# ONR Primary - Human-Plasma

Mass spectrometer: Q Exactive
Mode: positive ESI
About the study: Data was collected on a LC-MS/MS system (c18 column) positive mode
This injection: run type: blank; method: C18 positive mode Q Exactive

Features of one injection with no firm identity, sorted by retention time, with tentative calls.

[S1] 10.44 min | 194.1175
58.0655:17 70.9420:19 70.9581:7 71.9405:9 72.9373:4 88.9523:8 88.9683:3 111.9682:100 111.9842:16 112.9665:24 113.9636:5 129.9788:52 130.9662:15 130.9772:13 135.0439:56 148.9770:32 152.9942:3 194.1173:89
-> Ion C11H16NO2+, likely [M]+ of C11H16NO2; structure open. Much of the strong signal is not assigned to this ion.

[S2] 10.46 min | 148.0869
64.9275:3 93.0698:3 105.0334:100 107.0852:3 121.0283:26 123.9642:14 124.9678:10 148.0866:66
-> Tentative composition C8H10N3+. This scan alone may not settle the call.

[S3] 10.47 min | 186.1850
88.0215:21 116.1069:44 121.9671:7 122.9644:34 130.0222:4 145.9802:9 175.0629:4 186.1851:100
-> Ion C11H24NO+, likely [M+H]+ of C11H23NO; structure open.
